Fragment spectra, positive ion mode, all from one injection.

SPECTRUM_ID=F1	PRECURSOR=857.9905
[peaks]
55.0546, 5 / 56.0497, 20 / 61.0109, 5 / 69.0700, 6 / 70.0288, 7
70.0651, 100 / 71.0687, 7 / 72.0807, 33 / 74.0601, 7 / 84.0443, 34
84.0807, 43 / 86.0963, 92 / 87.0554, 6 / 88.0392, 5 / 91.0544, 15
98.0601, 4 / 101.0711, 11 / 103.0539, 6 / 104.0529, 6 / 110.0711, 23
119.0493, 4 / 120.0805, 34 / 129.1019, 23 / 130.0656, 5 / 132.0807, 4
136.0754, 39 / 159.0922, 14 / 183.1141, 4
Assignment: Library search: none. No confident formula. Low-mass fragments fit 136.0754 C8H10NO+, 129.1019 C6H13N2O+, 120.0805 C8H10N+, 110.0711 C5H8N3+, 103.0539 C8H7+, 101.0711 C4H9N2O+, 91.0544 C7H7+, 87.0554 C3H7N2O+, 86.0963 C5H12N+, 84.0807 C5H10N+, 84.0443 C4H6NO+, 74.0601 C3H8NO+, 72.0807 C4H10N+, 70.0651 C4H8N+, 70.0288 C3H4NO+, 69.0700 C5H9+, 56.0497 C3H6N+, 55.0546 C4H7+. RT = 309 s

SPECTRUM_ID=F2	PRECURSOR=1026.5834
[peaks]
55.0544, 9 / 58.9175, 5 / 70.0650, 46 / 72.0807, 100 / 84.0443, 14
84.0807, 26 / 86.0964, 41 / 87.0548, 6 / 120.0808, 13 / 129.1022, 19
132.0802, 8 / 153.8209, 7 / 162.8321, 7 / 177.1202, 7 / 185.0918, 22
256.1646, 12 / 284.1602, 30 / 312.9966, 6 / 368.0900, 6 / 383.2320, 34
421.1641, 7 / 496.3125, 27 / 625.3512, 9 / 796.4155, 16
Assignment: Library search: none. No confident formula. Low-mass fragments fit 132.0802 C9H10N+, 129.1022 C6H13N2O+, 120.0808 C8H10N+, 87.0548 C3H7N2O+, 86.0964 C5H12N+, 84.0807 C5H10N+, 84.0443 C4H6NO+, 72.0807 C4H10N+, 70.0650 C4H8N+, 55.0544 C4H7+. RT = 310 s

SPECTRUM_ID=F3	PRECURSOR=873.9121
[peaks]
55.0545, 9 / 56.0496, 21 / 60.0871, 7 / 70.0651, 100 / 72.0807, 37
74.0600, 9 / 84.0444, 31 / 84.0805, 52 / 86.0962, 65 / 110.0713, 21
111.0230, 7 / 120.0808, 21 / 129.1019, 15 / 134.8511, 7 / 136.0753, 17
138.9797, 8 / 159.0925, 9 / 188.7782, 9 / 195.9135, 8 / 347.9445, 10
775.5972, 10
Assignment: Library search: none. No confident formula. Low-mass fragments fit 136.0753 C8H10NO+, 129.1019 C6H13N2O+, 120.0808 C8H10N+, 110.0713 C5H8N3+, 86.0962 C5H12N+, 84.0805 C5H10N+, 84.0444 C4H6NO+, 74.0600 C3H8NO+, 72.0807 C4H10N+, 70.0651 C4H8N+, 56.0496 C3H6N+, 55.0545 C4H7+. RT = 314 s

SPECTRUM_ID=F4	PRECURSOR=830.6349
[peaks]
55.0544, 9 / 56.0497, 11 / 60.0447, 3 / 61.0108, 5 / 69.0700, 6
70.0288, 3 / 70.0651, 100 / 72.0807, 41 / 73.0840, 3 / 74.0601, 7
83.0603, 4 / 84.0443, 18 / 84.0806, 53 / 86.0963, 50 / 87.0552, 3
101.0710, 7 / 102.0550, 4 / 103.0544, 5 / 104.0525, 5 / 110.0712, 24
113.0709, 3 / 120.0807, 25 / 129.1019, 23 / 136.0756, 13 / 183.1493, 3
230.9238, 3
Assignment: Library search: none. No confident formula. Low-mass fragments fit 136.0756 C8H10NO+, 129.1019 C6H13N2O+, 120.0807 C8H10N+, 110.0712 C5H8N3+, 103.0544 C8H7+, 101.0710 C4H9N2O+, 86.0963 C5H12N+, 84.0806 C5H10N+, 84.0443 C4H6NO+, 74.0601 C3H8NO+, 72.0807 C4H10N+, 70.0651 C4H8N+, 69.0700 C5H9+, 56.0497 C3H6N+, 55.0544 C4H7+. RT = 316 s

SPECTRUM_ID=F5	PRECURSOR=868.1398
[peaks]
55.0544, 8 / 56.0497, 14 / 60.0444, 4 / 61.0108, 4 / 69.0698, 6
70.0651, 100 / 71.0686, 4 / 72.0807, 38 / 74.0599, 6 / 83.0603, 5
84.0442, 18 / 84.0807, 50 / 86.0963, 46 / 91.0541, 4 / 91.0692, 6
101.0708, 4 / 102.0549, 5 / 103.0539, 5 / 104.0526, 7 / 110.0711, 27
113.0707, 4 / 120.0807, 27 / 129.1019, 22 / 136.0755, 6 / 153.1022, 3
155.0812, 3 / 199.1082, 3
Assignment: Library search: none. No confident formula. Low-mass fragments fit 136.0755 C8H10NO+, 129.1019 C6H13N2O+, 120.0807 C8H10N+, 110.0711 C5H8N3+, 86.0963 C5H12N+, 84.0807 C5H10N+, 84.0442 C4H6NO+, 74.0599 C3H8NO+, 72.0807 C4H10N+, 70.0651 C4H8N+, 69.0698 C5H9+, 56.0497 C3H6N+, 55.0544 C4H7+. RT = 317 s

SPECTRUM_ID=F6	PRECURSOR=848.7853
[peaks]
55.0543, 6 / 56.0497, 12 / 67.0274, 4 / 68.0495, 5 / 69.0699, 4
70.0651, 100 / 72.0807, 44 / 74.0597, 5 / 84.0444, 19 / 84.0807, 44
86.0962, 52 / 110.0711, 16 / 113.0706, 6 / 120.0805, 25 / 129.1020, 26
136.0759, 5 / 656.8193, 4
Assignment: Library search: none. No confident formula. Low-mass fragments fit 136.0759 C8H10NO+, 129.1020 C6H13N2O+, 120.0805 C8H10N+, 113.0706 C5H9N2O+, 110.0711 C5H8N3+, 86.0962 C5H12N+, 84.0807 C5H10N+, 84.0444 C4H6NO+, 72.0807 C4H10N+, 70.0651 C4H8N+, 56.0497 C3H6N+, 55.0543 C4H7+. RT = 318 s

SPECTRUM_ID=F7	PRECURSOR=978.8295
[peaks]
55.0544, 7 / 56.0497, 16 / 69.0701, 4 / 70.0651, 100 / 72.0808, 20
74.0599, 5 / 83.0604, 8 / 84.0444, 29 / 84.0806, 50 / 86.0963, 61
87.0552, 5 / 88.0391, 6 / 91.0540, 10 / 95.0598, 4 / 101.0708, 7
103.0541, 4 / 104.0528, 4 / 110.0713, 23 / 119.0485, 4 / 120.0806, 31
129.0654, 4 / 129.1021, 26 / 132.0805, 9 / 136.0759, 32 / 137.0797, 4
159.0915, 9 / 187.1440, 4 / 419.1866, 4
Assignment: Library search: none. No confident formula. Low-mass fragments fit 159.0915 C10H11N2+, 136.0759 C8H10NO+, 132.0805 C9H10N+, 129.1021 C6H13N2O+, 120.0806 C8H10N+, 110.0713 C5H8N3+, 101.0708 C4H9N2O+, 91.0540 C7H7+, 88.0391 C3H6NO2+, 86.0963 C5H12N+, 84.0806 C5H10N+, 84.0444 C4H6NO+, 83.0604 C4H7N2+, 74.0599 C3H8NO+, 72.0808 C4H10N+, 70.0651 C4H8N+, 56.0497 C3H6N+, 55.0544 C4H7+. RT = 318 s

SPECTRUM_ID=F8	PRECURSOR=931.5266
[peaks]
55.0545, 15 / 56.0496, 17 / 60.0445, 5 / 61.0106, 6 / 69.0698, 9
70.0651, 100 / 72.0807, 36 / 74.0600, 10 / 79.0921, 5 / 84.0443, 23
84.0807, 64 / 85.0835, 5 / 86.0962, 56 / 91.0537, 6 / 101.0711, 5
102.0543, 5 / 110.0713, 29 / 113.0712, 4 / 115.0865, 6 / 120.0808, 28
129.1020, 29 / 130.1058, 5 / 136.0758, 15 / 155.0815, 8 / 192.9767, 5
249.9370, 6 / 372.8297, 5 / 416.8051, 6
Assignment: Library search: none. No confident formula. Low-mass fragments fit 155.0815 C7H11N2O2+, 136.0758 C8H10NO+, 129.1020 C6H13N2O+, 120.0808 C8H10N+, 115.0865 C5H11N2O+, 110.0713 C5H8N3+, 102.0543 C4H8NO2+, 101.0711 C4H9N2O+, 91.0537 C7H7+, 86.0962 C5H12N+, 84.0807 C5H10N+, 84.0443 C4H6NO+, 74.0600 C3H8NO+, 72.0807 C4H10N+, 70.0651 C4H8N+, 69.0698 C5H9+, 56.0496 C3H6N+, 55.0545 C4H7+. RT = 319 s

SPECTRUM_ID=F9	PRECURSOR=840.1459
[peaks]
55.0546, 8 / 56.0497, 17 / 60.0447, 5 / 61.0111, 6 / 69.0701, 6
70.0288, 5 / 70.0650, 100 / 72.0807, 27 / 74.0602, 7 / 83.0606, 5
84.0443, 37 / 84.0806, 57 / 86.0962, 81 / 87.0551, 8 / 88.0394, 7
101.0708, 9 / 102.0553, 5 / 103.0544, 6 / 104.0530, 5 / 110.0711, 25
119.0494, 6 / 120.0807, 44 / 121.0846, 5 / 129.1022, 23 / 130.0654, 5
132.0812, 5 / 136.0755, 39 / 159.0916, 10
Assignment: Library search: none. No confident formula. Low-mass fragments fit 159.0916 C10H11N2+, 136.0755 C8H10NO+, 129.1022 C6H13N2O+, 120.0807 C8H10N+, 110.0711 C5H8N3+, 103.0544 C8H7+, 101.0708 C4H9N2O+, 88.0394 C3H6NO2+, 87.0551 C3H7N2O+, 86.0962 C5H12N+, 84.0806 C5H10N+, 84.0443 C4H6NO+, 83.0606 C4H7N2+, 74.0602 C3H8NO+, 72.0807 C4H10N+, 70.0650 C4H8N+, 69.0701 C5H9+, 60.0447 C2H6NO+, 56.0497 C3H6N+, 55.0546 C4H7+. RT = 320 s

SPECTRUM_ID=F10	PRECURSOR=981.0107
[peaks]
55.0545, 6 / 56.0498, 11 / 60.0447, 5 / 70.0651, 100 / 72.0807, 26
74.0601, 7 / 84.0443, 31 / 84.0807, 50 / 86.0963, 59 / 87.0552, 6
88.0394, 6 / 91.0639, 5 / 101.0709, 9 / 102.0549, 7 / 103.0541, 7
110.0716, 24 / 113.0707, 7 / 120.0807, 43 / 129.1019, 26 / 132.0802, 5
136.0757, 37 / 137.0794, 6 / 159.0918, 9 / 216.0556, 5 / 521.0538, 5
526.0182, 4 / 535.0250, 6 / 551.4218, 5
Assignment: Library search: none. No confident formula. Low-mass fragments fit 159.0918 C10H11N2+, 136.0757 C8H10NO+, 129.1019 C6H13N2O+, 120.0807 C8H10N+, 113.0707 C5H9N2O+, 103.0541 C8H7+, 102.0549 C4H8NO2+, 101.0709 C4H9N2O+, 88.0394 C3H6NO2+, 87.0552 C3H7N2O+, 86.0963 C5H12N+, 84.0807 C5H10N+, 84.0443 C4H6NO+, 74.0601 C3H8NO+, 72.0807 C4H10N+, 70.0651 C4H8N+, 56.0498 C3H6N+, 55.0545 C4H7+. RT = 323 s

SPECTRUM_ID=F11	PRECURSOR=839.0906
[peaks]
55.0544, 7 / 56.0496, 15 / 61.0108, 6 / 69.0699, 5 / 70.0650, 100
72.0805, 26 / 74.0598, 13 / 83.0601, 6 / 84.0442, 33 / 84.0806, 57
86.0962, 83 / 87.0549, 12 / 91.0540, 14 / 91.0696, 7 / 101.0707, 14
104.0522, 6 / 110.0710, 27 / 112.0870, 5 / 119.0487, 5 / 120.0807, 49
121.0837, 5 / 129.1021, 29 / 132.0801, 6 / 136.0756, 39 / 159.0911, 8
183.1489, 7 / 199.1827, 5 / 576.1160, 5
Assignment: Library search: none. No confident formula. Low-mass fragments fit 159.0911 C10H11N2+, 136.0756 C8H10NO+, 132.0801 C9H10N+, 129.1021 C6H13N2O+, 120.0807 C8H10N+, 112.0870 C5H10N3+, 110.0710 C5H8N3+, 101.0707 C4H9N2O+, 91.0540 C7H7+, 87.0549 C3H7N2O+, 86.0962 C5H12N+, 84.0806 C5H10N+, 84.0442 C4H6NO+, 83.0601 C4H7N2+, 74.0598 C3H8NO+, 72.0805 C4H10N+, 70.0650 C4H8N+, 56.0496 C3H6N+, 55.0544 C4H7+. RT = 325 s

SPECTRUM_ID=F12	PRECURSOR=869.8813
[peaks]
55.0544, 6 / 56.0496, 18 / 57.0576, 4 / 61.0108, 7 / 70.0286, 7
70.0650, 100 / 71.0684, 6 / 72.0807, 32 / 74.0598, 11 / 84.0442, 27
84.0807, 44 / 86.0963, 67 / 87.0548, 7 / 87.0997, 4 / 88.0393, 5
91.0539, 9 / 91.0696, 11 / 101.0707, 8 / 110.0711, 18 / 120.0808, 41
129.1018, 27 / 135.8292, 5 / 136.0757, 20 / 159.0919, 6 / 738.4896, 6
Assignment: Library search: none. No confident formula. Low-mass fragments fit 159.0919 C10H11N2+, 136.0757 C8H10NO+, 129.1018 C6H13N2O+, 120.0808 C8H10N+, 110.0711 C5H8N3+, 101.0707 C4H9N2O+, 91.0539 C7H7+, 87.0548 C3H7N2O+, 86.0963 C5H12N+, 84.0807 C5H10N+, 84.0442 C4H6NO+, 74.0598 C3H8NO+, 72.0807 C4H10N+, 70.0650 C4H8N+, 70.0286 C3H4NO+, 56.0496 C3H6N+, 55.0544 C4H7+. RT = 326 s

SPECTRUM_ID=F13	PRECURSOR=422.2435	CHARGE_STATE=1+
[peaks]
91.9387, 6 / 108.0806, 16 <C7H10N+> / 130.0649, 100 <C9H8N+> / 168.1018, 26 <C9H14NO2+> / 180.1015, 23 <C10H14NO2+>
196.0675, 5 / 293.1850, 22 <C16H25N2O3+> / 298.8737, 5 / 326.2771, 5 / 327.1504, 6
Assignment: Likely formula C25H31N3O3 ([M+H]+, ion C25H32N3O3+). Confidence 0.88. RT = 354 s

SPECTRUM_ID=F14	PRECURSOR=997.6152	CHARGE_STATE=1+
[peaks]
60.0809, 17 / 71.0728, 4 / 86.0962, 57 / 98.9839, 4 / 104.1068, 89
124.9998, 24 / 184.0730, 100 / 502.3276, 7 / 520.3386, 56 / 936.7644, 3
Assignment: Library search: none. No confident formula. Low-mass fragments fit 104.1068 C5H14NO+, 86.0962 C5H12N+, 60.0809 C3H10N+. RT = 440 s

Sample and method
Sample origin: Mus musculus
Acquired on: Q Exactive
Genotype: wild type
Material: liver
Extract: 70% methanol
Data set: BAAT knockout mouse metabolome
Tags: Mouse, bile acid, BAAT
Accession: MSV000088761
